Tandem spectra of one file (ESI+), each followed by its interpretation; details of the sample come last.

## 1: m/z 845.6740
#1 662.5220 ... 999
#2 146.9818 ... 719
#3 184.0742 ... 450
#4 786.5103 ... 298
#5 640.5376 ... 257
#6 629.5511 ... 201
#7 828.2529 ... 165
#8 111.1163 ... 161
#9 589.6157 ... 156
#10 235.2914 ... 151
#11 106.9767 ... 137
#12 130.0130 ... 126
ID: Tentative composition C47H94N2O8P+. A better scan would help confirm this. The spectrum may be mixed. Retention 700 s. CE 30.

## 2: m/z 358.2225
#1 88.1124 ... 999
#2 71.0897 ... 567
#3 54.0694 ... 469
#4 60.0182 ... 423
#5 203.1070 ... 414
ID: Tentative composition C18H32NO6+. This ion alone may not settle the call. Some main peaks are unassigned, so the spectrum may be mixed. The spectrum may be mixed. Retention 700 s. CE 30.

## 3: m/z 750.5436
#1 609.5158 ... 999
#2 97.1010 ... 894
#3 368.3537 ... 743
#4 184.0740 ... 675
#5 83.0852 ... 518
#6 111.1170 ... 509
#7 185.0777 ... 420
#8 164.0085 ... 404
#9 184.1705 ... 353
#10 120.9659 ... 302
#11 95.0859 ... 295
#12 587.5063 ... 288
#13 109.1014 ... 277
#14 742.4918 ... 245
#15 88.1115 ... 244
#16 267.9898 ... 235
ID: Tentative composition C43H77NO7P+. A better scan would help confirm this. (p = 0.77). Retention 700 s. CE 30.

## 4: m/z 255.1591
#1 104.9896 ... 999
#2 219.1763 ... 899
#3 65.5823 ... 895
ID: Tentative composition C14H23O4+. A better scan would help confirm this. Some main peaks are unassigned, so the spectrum may be mixed. The spectrum may be mixed. Retention 700 s. CE 30.

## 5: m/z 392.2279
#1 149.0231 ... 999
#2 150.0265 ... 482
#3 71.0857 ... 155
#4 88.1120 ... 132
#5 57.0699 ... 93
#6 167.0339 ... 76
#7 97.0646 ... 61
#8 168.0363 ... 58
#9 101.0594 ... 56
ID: Tentative composition C18H34NO8+. This spectrum alone may not be enough to confirm it. (p = 0.73) The spectrum may be mixed. Retention 700 s. CE 30.

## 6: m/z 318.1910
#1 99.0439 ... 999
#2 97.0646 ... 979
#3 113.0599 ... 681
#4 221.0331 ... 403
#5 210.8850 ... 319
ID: Fragments: 113.0599 C6H9O2+, 99.0439 C5H7O2+, 97.0646 C6H9O+. Tentative composition C15H28NO6+. (p = 0.85). Retention 700 s. CE 30.

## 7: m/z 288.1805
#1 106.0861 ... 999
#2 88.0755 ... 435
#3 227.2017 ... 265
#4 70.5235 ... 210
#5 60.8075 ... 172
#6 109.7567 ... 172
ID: Composition C14H26NO5+; not identified further. A better scan would help confirm this. (p = 0.95) The spectrum may be mixed. Retention 700 s. CE 30.

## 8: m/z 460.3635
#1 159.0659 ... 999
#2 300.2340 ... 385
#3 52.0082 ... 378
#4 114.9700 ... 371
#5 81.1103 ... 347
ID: Composition C25H50NO6+; not identified further. A better scan would help confirm this. Some main peaks are unassigned, so the spectrum may be mixed. The spectrum may be mixed. Retention 699 s. CE 30.

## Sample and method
Sample origin: Caenorhabditis elegans
MS platform: Thermo Orbitrap ID-X Tribrid
Time: day 1 adult
Medium: NGM plates with OP50, 51 mM NaCl
Method: positive mode lipidomics, C18
Material: whole worms (day 1 adults)
Genotype: wild type
This injection: sample source: C.Elegans tissue
Study: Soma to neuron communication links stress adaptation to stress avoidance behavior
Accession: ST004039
